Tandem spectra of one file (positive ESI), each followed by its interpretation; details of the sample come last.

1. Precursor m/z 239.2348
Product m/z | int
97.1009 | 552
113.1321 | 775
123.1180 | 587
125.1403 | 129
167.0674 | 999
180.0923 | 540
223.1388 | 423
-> Best ion formula, uncertain: C16H31O+. A better scan would help confirm this. RT = 122 s

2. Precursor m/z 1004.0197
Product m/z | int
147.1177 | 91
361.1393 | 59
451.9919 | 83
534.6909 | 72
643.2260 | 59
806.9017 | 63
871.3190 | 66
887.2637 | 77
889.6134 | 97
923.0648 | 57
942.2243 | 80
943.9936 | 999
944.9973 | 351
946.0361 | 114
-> Mass differences fit C2H4O2 to 943.9936. By mass alone: 147.1177 C11H15+. No confident formula. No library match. RT = 241 s

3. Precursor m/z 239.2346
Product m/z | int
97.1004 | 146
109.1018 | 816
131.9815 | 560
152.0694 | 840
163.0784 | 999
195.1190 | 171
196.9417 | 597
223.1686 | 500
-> Best ion formula, uncertain: C16H31O+. A better scan would help confirm this. RT = 293 s

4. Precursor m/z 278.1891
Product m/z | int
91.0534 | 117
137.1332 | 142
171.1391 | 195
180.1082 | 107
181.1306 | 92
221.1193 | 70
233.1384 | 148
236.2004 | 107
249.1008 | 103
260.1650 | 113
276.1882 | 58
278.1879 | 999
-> Best ion formula, uncertain: C20H24N+. RT = 338 s

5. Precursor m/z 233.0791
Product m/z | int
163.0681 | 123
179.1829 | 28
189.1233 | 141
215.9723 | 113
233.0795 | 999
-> Best ion formula, uncertain: C11H14NaO4+. A better scan would help confirm this. RT = 356 s

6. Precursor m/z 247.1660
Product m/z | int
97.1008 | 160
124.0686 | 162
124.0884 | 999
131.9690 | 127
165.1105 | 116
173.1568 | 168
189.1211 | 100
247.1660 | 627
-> Best ion formula, uncertain: C12H19N6+. A better scan would help confirm this. Much of the strong signal is not assigned to this ion. RT = 360 s

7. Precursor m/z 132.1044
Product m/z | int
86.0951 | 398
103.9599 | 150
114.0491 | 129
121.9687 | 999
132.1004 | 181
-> Ion C6H14NO2+, likely [M+H]+ of C6H13NO2; structure open. Much of the strong signal is not assigned to this ion. RT = 488 s

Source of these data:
Instrument: maXis
Preparation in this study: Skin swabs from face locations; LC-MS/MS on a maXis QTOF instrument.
Sample: run type: pooled QC
Title: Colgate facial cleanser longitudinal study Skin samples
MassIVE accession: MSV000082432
